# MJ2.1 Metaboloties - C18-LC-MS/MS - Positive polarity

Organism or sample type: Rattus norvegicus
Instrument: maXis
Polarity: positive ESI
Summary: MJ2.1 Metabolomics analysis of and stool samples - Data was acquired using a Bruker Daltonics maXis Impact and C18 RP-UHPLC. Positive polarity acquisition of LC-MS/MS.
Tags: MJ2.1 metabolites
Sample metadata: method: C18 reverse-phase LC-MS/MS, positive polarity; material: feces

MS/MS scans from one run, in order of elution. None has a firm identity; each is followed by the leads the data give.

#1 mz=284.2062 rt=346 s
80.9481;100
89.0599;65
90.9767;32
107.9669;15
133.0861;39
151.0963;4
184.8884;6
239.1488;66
Ion C12H30NO6+, likely [M+NH4]+ of C12H26O6; structure open. Class: Organooxygen compounds.
Peaks:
m/z 89.0599 C4H9O2+ loss of C8H21NO4
m/z 133.0861 C6H13O3+ loss of C6H17NO3
m/z 151.0963 C6H15O4+ loss of C6H15NO2
m/z 239.1488 C10H23O6+ loss of C2H7N
Chance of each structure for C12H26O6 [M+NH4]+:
3,6,9,12,15-Pentaoxaheptadecan-1-ol, CCOCCOCCOCCOCCOCCO: 0.28
other: 0.72

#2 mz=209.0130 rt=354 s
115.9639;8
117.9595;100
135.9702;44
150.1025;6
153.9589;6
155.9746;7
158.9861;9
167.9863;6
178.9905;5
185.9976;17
Reads as inorganic or metal-containing ion.

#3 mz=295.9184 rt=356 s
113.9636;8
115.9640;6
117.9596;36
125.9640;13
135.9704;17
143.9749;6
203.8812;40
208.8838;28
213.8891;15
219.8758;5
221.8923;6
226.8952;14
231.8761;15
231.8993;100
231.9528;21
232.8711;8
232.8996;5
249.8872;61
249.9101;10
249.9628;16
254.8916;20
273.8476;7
Reads as inorganic or metal-containing ion.

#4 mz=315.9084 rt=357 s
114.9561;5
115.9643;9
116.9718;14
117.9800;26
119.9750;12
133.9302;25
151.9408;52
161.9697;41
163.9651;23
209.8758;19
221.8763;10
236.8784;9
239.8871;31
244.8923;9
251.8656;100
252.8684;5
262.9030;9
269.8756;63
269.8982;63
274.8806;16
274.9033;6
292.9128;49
Reads as inorganic or metal-containing ion.

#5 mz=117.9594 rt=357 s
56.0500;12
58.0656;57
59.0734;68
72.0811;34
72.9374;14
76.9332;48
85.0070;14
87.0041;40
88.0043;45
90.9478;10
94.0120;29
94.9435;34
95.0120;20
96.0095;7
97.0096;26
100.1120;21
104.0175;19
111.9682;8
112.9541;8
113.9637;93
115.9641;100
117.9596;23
Losses from the precursor: CH3NO to 72.9374.

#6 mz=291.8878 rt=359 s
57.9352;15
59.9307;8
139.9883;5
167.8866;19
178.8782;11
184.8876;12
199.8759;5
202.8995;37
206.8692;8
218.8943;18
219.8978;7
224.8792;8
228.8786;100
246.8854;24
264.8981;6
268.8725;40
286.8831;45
Reads as inorganic or metal-containing ion.

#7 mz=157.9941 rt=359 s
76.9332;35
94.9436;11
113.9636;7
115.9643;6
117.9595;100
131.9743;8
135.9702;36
Reads as inorganic or metal-containing ion.

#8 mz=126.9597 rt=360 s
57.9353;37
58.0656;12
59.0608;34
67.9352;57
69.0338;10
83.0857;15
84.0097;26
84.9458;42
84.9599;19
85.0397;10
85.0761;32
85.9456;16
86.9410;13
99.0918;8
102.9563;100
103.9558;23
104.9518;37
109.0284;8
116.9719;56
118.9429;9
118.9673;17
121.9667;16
Not annotated.
